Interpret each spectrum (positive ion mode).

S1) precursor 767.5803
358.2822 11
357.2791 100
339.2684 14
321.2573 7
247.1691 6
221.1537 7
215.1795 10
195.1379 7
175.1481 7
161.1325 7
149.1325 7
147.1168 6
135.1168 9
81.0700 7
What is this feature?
Tentatively CC(CCC(=O)OC1CCC2(C)C(CCC3C2CC(O)C2(C)C(C(C)CCC(=O)O)CCC32)C1)C1CCC2C3CCC4CC(O)CCC4(C)C3CC(O)C12C or a related isomer (C48H78O7, [M+H]+). Class: Steroids and steroid derivatives. Eluted at 4.0 min.
Fragment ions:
  81.0700 C6H9+
  135.1168 C10H15+
  147.1168 C11H15+
  149.1325 C11H17+
  161.1325 C12H17+
  175.1481 C13H19+
  195.1379 C12H19O2+
  215.1795 C16H23+
  221.1537 C14H21O2+
  247.1691 C16H23O2+
  321.2573 C24H33+
  339.2684 C24H35O+
  357.2791 C24H37O2+

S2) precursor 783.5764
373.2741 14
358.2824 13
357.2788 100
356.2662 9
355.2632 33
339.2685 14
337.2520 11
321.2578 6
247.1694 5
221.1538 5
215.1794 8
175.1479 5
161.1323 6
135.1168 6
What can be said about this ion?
Tentatively CC(CCC(=O)O)C1CCC2C3C(O)CC4CC(OC(=O)CCC(C)C5CCC6C7C(O)CC8CC(O)CCC8(C)C7CC(O)C56C)CCC4(C)C3CCC12C or a related isomer (C48H78O8, [M+H]+). Eluted at 4.0 min.
Fragment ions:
  135.1168 C10H15+
  161.1323 C12H17+
  175.1479 C13H19+
  215.1794 C16H23+
  221.1538 C14H21O2+
  247.1694 C16H23O2+
  321.2578 C24H33+
  337.2520 C24H33O+
  339.2685 C24H35O+
  355.2632 C24H35O2+
  357.2788 C24H37O2+
  373.2741 C24H37O3+
Candidates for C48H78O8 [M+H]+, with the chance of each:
  CC(CCC(=O)O)C1CCC2C3C(O)CC4CC(OC(=O)CCC(C)C5CCC6C7C(O)CC8CC(O)CCC8(C)C7CC(O)C56C)CCC4(C)C3CCC12C (38%)
  CC(CCC(=O)OC1CCC2(C)C(C1)CC(O)C1C2CC(O)C2(C)C(C(C)CCC(=O)O)CCC12)C1CCC2C3CCC4CC(O)CCC4(C)C3CC(O)C12C (10%)
  CC(CCC(=O)OC1CCC2(C)C(C1)CC(O)C1C2CC(O)C2(C)C(C(C)CCC(=O)O)CCC12)C1CCC2C3C(O)CC4CC(O)CCC4(C)C3CCC12C (7%)
  not listed (45%)

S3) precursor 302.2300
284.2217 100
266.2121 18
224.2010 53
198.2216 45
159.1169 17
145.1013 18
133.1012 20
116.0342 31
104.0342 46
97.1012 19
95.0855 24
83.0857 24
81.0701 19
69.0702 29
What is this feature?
Low-mass fragments fit 97.1012 C7H13+, 95.0855 C7H11+, 83.0857 C6H11+, 81.0701 C6H9+, 69.0702 C5H9+. Eluted at 4.1 min.

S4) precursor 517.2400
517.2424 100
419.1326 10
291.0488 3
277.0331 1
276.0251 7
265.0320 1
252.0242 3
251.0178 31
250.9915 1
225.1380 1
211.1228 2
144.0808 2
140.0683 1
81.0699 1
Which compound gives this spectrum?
Low-mass fragments fit 144.0808 C10H10N+. Eluted at 4.1 min.

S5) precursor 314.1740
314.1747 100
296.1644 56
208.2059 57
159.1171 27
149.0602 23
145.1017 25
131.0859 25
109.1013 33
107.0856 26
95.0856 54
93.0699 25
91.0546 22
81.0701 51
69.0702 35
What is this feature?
Best ion formula, uncertain: C19H24NO3+. Eluted at 4.1 min.
Fragment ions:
  69.0702 C5H9+
  81.0701 C6H9+
  91.0546 C7H7+
  93.0699 C7H9+
  95.0856 C7H11+
  107.0856 C8H11+
  109.1013 C8H13+
  131.0859 C10H11+
  145.1017 C11H13+
  149.0602 C9H9O2+
  159.1171 C12H15+
  296.1644 C19H22NO2+ loss of H2O
  314.1747 precursor

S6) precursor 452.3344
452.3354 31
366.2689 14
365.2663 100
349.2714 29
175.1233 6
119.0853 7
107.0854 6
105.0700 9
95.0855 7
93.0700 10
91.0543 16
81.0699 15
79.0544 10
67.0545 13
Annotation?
Low-mass fragments fit 119.0853 C9H11+, 107.0854 C8H11+, 105.0700 C8H9+, 95.0855 C7H11+, 93.0700 C7H9+, 91.0543 C7H7+, 81.0699 C6H9+, 79.0544 C6H7+, 67.0545 C5H7+. Eluted at 4.1 min.

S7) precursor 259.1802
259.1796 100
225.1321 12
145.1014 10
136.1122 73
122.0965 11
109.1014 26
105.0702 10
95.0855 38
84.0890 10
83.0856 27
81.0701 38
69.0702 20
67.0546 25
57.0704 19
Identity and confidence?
The ion is C16H23N2O+. A better scan would help confirm this. Eluted at 4.1 min.
Fragment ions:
  57.0704 C4H9+
  67.0546 C5H7+
  69.0702 C5H9+
  81.0701 C6H9+
  83.0856 C6H11+
  95.0855 C7H11+
  105.0702 C8H9+
  109.1014 C8H13+
  122.0965 C8H12N+
  136.1122 C9H14N+
  145.1014 C11H13+
  259.1796 precursor

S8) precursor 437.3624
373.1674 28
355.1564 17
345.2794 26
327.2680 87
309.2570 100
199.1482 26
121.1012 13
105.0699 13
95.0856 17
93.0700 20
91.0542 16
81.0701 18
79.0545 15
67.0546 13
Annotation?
C27H49O4+; most likely C27H48O4 as [M+H]+. No structure assigned. Some main peaks are unassigned, so the spectrum may be mixed. Eluted at 4.2 min.

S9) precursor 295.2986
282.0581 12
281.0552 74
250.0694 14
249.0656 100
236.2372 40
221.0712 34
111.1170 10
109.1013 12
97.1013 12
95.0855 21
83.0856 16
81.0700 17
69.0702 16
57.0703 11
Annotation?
Low-mass fragments fit 111.1170 C8H15+, 109.1013 C8H13+, 97.1013 C7H13+, 95.0855 C7H11+, 83.0856 C6H11+, 81.0700 C6H9+, 69.0702 C5H9+, 57.0703 C4H9+. Eluted at 4.2 min.

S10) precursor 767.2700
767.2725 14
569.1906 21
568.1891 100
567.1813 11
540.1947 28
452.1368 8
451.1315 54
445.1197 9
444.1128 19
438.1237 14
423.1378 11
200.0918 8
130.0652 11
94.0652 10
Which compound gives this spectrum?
Low-mass fragments fit 130.0652 C9H8N+, 94.0652 C6H8N+. Eluted at 4.2 min.

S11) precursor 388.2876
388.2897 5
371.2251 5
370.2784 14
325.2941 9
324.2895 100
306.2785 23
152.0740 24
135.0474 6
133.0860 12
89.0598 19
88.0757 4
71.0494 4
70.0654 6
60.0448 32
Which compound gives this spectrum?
Losses from the precursor: H2O to 370.2784. Low-mass fragments fit 133.0860 C6H13O3+, 89.0598 C4H9O2+, 70.0654 C4H8N+, 60.0448 C2H6NO+. Eluted at 4.2 min.

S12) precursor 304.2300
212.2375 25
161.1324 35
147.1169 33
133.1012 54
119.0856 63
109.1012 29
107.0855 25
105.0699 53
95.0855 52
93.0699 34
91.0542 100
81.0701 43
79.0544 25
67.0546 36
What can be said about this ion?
Tentative formulas, best first: C16H34NO2S+, score 0.54. Top candidate: [M+H]+ of C16H33NO2S. Under C16H34NO2S+: fragments: 212.2375 C14H30N+, 161.1324 C12H17+, 147.1169 C11H15+, 133.1012 C10H13+, 119.0856 C9H11+, 109.1012 C8H13+, 107.0855 C8H11+, 105.0699 C8H9+, 95.0855 C7H11+, 93.0699 C7H9+, 91.0542 C7H7+, 81.0701 C6H9+, 79.0544 C6H7+, 67.0546 C5H7+. Eluted at 4.2 min.

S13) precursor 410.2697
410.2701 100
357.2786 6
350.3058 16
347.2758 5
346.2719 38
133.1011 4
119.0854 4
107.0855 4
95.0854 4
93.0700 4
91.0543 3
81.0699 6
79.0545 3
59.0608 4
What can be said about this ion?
Low-mass fragments fit 133.1011 C10H13+, 119.0854 C9H11+, 107.0855 C8H11+, 95.0854 C7H11+, 93.0700 C7H9+, 91.0543 C7H7+, 81.0699 C6H9+, 79.0545 C6H7+, 59.0608 C2H7N2+. Eluted at 4.2 min.

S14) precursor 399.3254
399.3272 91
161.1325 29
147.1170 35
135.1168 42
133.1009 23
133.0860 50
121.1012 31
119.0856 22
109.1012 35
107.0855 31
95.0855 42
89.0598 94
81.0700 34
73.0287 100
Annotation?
Tentatively 3-hydroxy-5-cholestenoic acid, CC(CCCC(C)C1CCC2C3CC=C4CC(O)CCC4(C)C3CCC12C)C(=O)O or a related isomer (C27H44O3, [M+H-H2O]+). Class: Steroids and steroid derivatives. Eluted at 4.3 min.
Fragment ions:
  73.0287 C3H5O2+
  81.0700 C6H9+
  95.0855 C7H11+
  107.0855 C8H11+
  109.1012 C8H13+
  119.0856 C9H11+
  121.1012 C9H13+
  133.1009 C10H13+
  135.1168 C10H15+
  147.1170 C11H15+
  161.1325 C12H17+
  399.3272 precursor
Candidates, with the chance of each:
  3-hydroxy-5-cholestenoic acid, CC(CCCC(C)C1CCC2C3CC=C4CC(O)CCC4(C)C3CCC12C)C(=O)O as [M+H-H2O]+ (12%)
  3beta,12alpha-Dihydroxy-5beta-cholestan-26-oic acid, CC(CCCC(C)C1CCC2C3CCC4CC(O)CCC4(C)C3CC(O)C12C)C(=O)O as [M+H-2H2O]+ (4%)
  3beta,7beta-Dihydroxy-5beta-cholestan-26-oic acid, CC(CCCC(C)C1CCC2C3C(O)CC4CC(O)CCC4(C)C3CCC12C)C(=O)O as [M+H-2H2O]+ (3%)
  not listed (81%)

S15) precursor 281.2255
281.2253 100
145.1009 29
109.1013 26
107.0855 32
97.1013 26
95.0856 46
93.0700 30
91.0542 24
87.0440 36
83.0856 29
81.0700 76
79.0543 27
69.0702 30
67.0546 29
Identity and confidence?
Best ion formula, uncertain: C21H29+. Eluted at 4.4 min.
Fragment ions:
  67.0546 C5H7+
  69.0702 C5H9+
  79.0543 C6H7+
  81.0700 C6H9+
  83.0856 C6H11+
  91.0542 C7H7+
  93.0700 C7H9+
  95.0856 C7H11+
  97.1013 C7H13+
  107.0855 C8H11+
  109.1013 C8H13+
  145.1009 C11H13+
  281.2253 precursor

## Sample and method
Source given for the study: environmental samples
MS platform: Q Exactive
Study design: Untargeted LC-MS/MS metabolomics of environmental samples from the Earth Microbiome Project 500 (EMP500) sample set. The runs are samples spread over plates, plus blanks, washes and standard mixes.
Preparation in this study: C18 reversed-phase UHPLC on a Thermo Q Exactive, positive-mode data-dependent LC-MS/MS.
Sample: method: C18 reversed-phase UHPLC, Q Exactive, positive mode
Study: EMP 500 Metabolomics
